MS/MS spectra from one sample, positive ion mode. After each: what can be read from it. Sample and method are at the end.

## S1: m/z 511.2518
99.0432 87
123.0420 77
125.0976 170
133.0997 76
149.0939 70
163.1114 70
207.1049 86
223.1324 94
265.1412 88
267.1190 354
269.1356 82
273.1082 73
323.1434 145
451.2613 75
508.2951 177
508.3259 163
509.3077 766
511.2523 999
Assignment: Best ion formula, uncertain: C24H40NaO10+. A better scan would help confirm this. RT = 330 s

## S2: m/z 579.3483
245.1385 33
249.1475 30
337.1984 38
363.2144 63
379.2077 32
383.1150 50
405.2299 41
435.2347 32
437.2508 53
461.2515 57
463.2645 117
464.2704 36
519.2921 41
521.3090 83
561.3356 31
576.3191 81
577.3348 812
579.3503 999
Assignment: Tentative formulas, best first: C30H52NaO9+ (75% of fragment height). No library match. RT = 331 s

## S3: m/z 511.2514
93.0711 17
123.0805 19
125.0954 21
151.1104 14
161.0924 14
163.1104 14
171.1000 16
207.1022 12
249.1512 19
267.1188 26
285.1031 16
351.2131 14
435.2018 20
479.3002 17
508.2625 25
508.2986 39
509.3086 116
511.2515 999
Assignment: Best ion formula, uncertain: C24H40NaO10+. A better scan would help confirm this. RT = 333 s

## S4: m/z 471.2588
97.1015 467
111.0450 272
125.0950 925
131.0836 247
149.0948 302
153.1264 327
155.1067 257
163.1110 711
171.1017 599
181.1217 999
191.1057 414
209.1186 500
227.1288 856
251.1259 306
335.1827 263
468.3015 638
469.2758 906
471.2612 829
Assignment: By mass alone: 171.1017 C9H15O3+, 155.1067 C9H15O2+, 97.1015 C7H13+. Formula: undetermined. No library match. RT = 333 s

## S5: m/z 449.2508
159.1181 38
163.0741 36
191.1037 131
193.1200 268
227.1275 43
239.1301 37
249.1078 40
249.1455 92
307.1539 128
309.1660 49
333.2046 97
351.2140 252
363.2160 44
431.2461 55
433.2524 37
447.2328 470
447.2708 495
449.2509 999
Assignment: Formula: undetermined. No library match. RT = 333 s

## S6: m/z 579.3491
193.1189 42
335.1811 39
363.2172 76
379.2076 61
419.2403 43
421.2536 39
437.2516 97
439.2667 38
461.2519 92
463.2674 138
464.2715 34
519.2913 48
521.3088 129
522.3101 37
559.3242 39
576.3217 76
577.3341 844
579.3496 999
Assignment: Formula: undetermined. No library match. RT = 334 s

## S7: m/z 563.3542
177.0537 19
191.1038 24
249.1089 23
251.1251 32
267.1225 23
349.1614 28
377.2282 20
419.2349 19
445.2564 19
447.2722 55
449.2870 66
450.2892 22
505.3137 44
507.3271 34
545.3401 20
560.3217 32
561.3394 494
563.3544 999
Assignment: Formula: undetermined. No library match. RT = 334 s

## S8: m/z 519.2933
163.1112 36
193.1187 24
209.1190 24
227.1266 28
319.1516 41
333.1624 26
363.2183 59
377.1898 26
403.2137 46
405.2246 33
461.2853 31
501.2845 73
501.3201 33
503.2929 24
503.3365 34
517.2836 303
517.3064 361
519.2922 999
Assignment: Losses from the precursor: H2O to 501.2845. Formula: undetermined. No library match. RT = 336 s

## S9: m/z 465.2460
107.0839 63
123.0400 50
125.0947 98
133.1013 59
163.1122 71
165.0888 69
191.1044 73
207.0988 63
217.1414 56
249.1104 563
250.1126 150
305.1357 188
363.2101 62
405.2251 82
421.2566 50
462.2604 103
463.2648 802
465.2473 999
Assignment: Losses from the precursor: C2H4O2 to 405.2251. By mass alone: 163.1122 C11H15O+, 133.1013 C10H13+. Formula: undetermined. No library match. RT = 339 s

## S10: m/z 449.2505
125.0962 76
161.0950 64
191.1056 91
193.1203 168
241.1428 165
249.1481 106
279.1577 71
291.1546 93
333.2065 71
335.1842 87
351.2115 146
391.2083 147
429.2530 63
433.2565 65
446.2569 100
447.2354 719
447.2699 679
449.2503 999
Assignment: By mass alone: 125.0962 C8H13O+. Formula: undetermined. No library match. RT = 339 s

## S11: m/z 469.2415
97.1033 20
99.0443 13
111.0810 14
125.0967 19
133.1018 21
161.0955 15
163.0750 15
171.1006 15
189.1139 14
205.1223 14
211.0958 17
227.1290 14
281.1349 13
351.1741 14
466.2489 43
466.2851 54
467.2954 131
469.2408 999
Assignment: The ion is C22H38NaO9+. A better scan would help confirm this. RT = 341 s

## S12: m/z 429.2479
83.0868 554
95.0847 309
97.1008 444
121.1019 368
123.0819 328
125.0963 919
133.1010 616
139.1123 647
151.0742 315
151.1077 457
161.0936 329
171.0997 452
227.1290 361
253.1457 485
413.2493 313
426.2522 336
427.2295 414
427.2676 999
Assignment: Best ion formula, uncertain: C22H37O8+. RT = 341 s

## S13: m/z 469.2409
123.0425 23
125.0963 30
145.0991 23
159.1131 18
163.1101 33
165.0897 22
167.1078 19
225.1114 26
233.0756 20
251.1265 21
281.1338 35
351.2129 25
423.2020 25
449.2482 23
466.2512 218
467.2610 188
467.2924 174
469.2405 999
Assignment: The ion is C22H38NaO9+. A better scan would help confirm this. RT = 342 s

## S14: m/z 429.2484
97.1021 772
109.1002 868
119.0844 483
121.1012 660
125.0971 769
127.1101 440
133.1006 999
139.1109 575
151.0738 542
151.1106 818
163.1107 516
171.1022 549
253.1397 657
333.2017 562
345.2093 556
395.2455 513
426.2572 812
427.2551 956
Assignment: Best ion formula, uncertain: C22H37O8+. RT = 343 s

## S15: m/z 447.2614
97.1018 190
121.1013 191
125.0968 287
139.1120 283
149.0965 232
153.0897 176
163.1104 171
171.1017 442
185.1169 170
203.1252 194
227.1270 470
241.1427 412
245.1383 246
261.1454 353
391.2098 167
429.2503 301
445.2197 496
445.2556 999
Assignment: Losses from the precursor: H2O to 429.2503. By mass alone: 171.1017 C9H15O3+, 149.0965 C10H13O+, 139.1120 C9H15O+, 121.1013 C9H13+, 97.1018 C7H13+. Formula: undetermined. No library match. RT = 343 s

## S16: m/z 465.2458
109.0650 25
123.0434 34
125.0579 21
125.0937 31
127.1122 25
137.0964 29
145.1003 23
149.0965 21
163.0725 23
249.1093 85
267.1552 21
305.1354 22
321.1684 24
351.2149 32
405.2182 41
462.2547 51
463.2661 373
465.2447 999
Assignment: By mass alone: 149.0965 C10H13O+, 137.0964 C9H13O+, 127.1122 C8H15O+, 109.0650 C7H9O+. Formula: undetermined. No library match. RT = 344 s

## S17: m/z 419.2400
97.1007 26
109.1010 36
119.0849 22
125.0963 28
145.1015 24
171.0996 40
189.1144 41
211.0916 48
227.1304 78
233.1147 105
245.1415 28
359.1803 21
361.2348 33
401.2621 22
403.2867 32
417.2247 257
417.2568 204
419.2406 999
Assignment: Best ion formula, uncertain: C22H36NaO6+. A better scan would help confirm this. RT = 344 s

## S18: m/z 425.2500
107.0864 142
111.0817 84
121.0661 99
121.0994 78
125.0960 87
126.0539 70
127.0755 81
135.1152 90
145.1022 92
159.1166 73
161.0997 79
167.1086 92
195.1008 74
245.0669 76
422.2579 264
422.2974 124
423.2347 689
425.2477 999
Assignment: By mass alone: 159.1166 C12H15+, 127.0755 C7H11O2+, 125.0960 C8H13O+. Formula: undetermined. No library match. RT = 344 s

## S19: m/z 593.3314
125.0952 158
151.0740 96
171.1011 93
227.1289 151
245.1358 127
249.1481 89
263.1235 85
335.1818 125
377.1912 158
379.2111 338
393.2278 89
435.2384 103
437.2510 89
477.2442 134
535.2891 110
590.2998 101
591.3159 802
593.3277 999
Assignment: Formula: undetermined. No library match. RT = 345 s

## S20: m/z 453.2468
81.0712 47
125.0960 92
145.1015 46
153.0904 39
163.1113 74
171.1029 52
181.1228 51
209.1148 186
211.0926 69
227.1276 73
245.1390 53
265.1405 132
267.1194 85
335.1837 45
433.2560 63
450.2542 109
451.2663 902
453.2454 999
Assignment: Best ion formula, uncertain: C24H37O8+. This ion alone may not settle the call. Much of the strong signal is not assigned to this ion. RT = 348 s

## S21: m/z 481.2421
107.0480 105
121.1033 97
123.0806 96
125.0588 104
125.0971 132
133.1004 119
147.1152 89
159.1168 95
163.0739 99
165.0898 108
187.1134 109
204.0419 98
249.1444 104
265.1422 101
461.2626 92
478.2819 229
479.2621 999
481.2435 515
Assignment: By mass alone: 159.1168 C12H15+, 123.0806 C8H11O+. Formula: undetermined. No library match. RT = 348 s

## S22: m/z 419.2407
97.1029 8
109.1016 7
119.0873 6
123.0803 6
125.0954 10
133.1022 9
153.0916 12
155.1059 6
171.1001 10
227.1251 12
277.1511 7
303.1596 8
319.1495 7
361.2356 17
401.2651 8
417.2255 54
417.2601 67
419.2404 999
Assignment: Best ion formula, uncertain: C22H36NaO6+. A better scan would help confirm this. RT = 349 s

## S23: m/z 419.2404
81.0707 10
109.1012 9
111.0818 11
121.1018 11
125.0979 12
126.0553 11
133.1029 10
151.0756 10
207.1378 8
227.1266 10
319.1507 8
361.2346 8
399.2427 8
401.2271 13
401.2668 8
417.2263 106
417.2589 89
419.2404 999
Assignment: Best ion formula, uncertain: C22H36NaO6+. RT = 350 s

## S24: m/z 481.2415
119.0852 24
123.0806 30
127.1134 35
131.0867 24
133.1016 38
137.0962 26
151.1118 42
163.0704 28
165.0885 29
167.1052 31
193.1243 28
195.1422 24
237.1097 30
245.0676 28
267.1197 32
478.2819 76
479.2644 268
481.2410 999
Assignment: By mass alone: 151.1118 C10H15O+, 137.0962 C9H13O+, 133.1016 C10H13+, 123.0806 C8H11O+, 119.0852 C9H11+. Formula: undetermined. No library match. RT = 351 s

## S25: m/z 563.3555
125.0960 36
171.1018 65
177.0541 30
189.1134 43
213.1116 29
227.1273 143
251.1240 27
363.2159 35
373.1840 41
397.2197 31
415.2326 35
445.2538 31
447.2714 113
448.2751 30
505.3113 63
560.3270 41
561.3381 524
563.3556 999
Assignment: By mass alone: 171.1018 C9H15O3+, 125.0960 C8H13O+. Formula: undetermined. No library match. RT = 351 s

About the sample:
Organism: Homo sapiens
Instrument: maXis
Preparation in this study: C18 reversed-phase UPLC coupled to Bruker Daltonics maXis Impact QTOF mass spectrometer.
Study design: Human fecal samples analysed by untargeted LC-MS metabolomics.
Material: feces
Method: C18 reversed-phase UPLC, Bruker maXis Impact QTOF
Title: ONR - Human- QTOF
Tags: human, fecal
